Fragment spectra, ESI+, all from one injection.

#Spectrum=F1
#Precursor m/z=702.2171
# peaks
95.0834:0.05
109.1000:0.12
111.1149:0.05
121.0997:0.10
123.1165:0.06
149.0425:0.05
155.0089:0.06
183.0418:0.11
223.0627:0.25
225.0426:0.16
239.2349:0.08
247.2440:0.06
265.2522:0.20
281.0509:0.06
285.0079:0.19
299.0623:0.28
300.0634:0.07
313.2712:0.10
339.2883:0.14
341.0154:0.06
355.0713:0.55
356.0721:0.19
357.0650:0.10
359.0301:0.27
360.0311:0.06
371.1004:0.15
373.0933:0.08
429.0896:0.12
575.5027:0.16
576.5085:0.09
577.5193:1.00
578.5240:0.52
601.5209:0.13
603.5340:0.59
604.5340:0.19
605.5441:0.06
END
Likely siloxane background ion. A better scan would help confirm this. Estimated probability 0.93. RT = 601 s

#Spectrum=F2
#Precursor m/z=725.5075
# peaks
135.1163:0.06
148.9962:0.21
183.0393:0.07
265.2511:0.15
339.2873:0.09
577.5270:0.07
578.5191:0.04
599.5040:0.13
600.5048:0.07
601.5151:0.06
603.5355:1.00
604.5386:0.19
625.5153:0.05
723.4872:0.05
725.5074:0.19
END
Composition C41H74O8P+; not identified further. A better scan would help confirm this. RT = 603 s

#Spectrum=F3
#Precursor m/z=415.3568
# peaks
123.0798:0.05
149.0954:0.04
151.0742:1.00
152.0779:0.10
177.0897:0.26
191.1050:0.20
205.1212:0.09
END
Ion formula probably C28H47O2+. Likely class: Prenol lipids. Estimated probability 0.87. RT = 623 s.
Annotated peaks: 205.1212: C13H17O2+ | 191.1050: C12H15O2+ | 177.0897: C11H13O2+ | 151.0742: C9H11O2+ | 149.0954: C10H13O+ | 123.0798: C8H11O+
Chance of each structure for C28H46O2 [M+H]+: CC(C)=CCCC(C)CCCC(C)CCCC1(C)CCc2cc(O)c(C)c(C)c2O1, p=28% | CC(C)=CCCC(C)CCCC(C)CCCC1(C)CCc2c(C)c(O)cc(C)c2O1, p=13% | none of these, p=59%

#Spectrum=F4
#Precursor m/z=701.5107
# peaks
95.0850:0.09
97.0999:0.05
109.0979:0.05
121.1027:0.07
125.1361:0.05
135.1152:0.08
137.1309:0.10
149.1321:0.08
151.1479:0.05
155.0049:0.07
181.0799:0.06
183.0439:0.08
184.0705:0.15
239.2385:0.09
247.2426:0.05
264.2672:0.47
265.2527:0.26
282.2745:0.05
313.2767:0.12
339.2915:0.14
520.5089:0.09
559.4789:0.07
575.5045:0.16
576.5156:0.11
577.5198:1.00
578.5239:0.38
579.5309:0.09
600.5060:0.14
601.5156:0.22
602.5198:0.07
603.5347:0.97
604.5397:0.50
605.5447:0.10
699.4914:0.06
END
Composition C39H74O8P+; not identified further. Likely class: Glycerophospholipids. A better scan would help confirm this. Estimated probability 0.92. RT = 625 s.
Annotated peaks: 604.5397: C39H72O4+• | 603.5347: C39H71O4+ | 601.5156: C39H69O4+ | 600.5060: C39H68O4+• | 579.5309: C37H71O4+ | 559.4789: C33H68O4P+ | 265.2527: C18H33O+ | 184.0705: C9H12O4+• | 183.0439: C12H7O2+ | 151.1479: C11H19+ | 149.1321: C11H17+ | 137.1309: C10H17+ | 135.1152: C10H15+ | 97.0999: C7H13+ | 95.0850: C7H11+

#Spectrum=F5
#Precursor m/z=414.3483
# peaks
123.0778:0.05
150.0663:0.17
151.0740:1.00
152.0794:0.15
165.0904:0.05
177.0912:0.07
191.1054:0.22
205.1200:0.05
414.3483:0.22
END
Formula candidates: C26H44N3O+ 0.20. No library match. RT = 626 s

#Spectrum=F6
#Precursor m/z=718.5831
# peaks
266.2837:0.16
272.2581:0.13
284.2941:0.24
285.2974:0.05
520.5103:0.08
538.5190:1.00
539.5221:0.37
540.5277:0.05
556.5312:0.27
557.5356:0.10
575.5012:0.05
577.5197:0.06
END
Tentatively the lipid HexCer 34:0;O3 (C40H79NO9, [M+H]+). Estimated probability 0.56. RT = 628 s.
Annotated peaks: 575.5012: C37H67O4+ | 538.5190: C34H68NO3+ | 284.2941: C18H38NO+ | 272.2581: C16H34NO2+ | 266.2837: C18H36N+

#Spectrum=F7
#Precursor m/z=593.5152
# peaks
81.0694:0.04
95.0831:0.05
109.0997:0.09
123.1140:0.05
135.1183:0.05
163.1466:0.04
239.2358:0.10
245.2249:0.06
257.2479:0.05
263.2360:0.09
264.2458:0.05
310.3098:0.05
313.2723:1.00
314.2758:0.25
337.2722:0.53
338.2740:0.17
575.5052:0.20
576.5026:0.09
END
Ion formula probably C37H69O5+. RT = 635 s.
Annotated peaks: 337.2722: C21H37O3+ | 313.2723: C19H37O3+ | 263.2360: C18H31O+ | 245.2249: C18H29+ | 239.2358: C16H31O+ | 163.1466: C12H19+ | 109.0997: C8H13+ | 81.0694: C6H9+

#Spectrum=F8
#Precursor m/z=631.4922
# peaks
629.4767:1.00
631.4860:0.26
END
Composition C37H68NaO6+; not identified further. A better scan would help confirm this. RT = 635 s

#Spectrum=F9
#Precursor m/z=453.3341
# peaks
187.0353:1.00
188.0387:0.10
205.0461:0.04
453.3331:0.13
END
Ion formula probably C28H46NaO3+. Estimated probability 0.58. RT = 638 s.
Annotated peaks: 453.3331: precursor | 187.0353: C9H8NaO3+
Chance of each structure for C28H46O3 [M+Na]+: Cc1c(O)cc2c(c1C=O)OC(C)(CCCC(C)CCCC(C)CCCC(C)C)CC2, p=11% | Cc1cc(O)c(C=O)c2c1OC(C)(CCCC(C)CCCC(C)CCCC(C)C)CC2, p=10% | CC(=O)c1c(O)ccc2c1OC(C)(CCCC(C)CCCC(C)CCCC(C)C)CC2, p=6% | CC(=O)c1cc2c(cc1O)OC(C)(CCCC(C)CCCC(C)CCCC(C)C)CC2, p=4% | none of these, p=69%

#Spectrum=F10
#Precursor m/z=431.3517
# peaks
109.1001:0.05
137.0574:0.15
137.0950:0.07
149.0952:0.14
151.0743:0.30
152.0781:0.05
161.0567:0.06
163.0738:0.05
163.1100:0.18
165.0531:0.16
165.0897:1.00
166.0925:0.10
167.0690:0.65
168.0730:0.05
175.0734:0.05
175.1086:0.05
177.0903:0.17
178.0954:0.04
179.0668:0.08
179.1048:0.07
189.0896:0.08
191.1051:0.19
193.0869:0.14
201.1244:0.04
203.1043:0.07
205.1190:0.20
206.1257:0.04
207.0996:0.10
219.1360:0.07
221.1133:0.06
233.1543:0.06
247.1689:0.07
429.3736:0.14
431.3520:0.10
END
Ion formula probably C28H47O3+. A better scan would help confirm this. Estimated probability 0.70. RT = 641 s.
Annotated peaks: 431.3520: precursor | 247.1689: C16H23O2+ | 219.1360: C14H19O2+ | 207.0996: C12H15O3+ | 203.1043: C13H15O2+ | 191.1051: C12H15O2+ | 189.0896: C12H13O2+ | 179.1048: C11H15O2+ | 177.0903: C11H13O2+ | 175.0734: C11H11O2+ | 167.0690: C9H11O3+ | 165.0897: C10H13O2+ | 165.0531: C9H9O3+ | 163.1100: C11H15O+ | 163.0738: C10H11O2+ | 151.0743: C9H11O2+ | 149.0952: C10H13O+ | 137.0950: C9H13O+ | 109.1001: C8H13+
Chance of each structure for C28H46O3 [M+H]+: CC1=C(C)C2=C(CCC(C)(CCCC(C)CCCC(C)CCCC(C)C)O2)C(=O)C1=O, p=7% | CC(=CCC1=C(O)C(C)=C(C)C(=O)C1=O)CCCC(C)CCCC(C)CCCC(C)C, p=4% | Cc1c(O)cc2c(c1C)OC(C)(CCCC(C)CCCC(C)CCCC(C)C)CC2=O, p=3% | none of these, p=86%

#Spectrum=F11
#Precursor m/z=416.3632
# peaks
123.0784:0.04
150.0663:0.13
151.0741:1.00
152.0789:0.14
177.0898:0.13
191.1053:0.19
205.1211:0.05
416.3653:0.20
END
Formula candidates: C26H46N3O+ 0.47. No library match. RT = 648 s

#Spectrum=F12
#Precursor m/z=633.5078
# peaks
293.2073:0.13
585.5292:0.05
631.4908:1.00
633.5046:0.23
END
Ion formula probably C39H69O6+. A better scan would help confirm this. RT = 658 s

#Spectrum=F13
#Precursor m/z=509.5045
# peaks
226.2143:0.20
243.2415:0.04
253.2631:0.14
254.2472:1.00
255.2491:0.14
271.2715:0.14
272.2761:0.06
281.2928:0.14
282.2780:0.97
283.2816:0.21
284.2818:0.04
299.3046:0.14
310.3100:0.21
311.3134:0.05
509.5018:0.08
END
[M+H]+ of C32H64N2O2; a weak lead is N-[2-(tetradecanoylamino)ethyl]hexadecanamide, CCCCCCCCCCCCCCCC(=O)NCCNC(=O)CCCCCCCCCCCCC or something close to it. Likely class: Fatty Acyls. Estimated probability 0.50. RT = 670 s.
Annotated peaks: 509.5018: precursor | 310.3100: C20H40NO+ | 299.3046: C18H39N2O+ | 282.2780: C18H36NO+ | 281.2928: C18H37N2+ | 271.2715: C16H35N2O+ | 254.2472: C16H32NO+ | 253.2631: C16H33N2+ | 243.2415: C14H31N2O+ | 226.2143: C14H28NO+
Chance of each structure for C32H64N2O2 [M+H]+: N-[2-(tetradecanoylamino)ethyl]hexadecanamide, CCCCCCCCCCCCCCCC(=O)NCCNC(=O)CCCCCCCCCCCCC, p=50% | none of these, p=50%

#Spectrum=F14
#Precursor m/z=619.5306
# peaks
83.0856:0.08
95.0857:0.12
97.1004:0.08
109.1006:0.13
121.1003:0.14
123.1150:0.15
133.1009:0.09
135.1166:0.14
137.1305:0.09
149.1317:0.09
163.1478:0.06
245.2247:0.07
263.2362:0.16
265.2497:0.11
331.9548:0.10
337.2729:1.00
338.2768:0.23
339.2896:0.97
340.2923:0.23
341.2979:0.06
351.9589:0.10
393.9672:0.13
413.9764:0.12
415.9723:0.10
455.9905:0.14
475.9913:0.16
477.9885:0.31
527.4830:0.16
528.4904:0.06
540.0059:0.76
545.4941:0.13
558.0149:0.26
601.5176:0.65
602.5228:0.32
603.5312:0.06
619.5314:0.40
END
Composition C39H71O5+; not identified further. A better scan would help confirm this. RT = 671 s

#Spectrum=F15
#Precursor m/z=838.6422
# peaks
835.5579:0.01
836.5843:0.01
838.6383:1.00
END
Composition C46H89NNaO10+; not identified further. Another ion of the same compound would help confirm this. RT = 679 s

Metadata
Source given for the study: food metagenome
Instrument: maXis
Study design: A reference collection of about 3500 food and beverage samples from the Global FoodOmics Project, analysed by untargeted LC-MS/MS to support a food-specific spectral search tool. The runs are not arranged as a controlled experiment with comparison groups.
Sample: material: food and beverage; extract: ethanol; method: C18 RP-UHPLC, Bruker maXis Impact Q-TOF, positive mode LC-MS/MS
Study: Global Foodomics dataset 3500
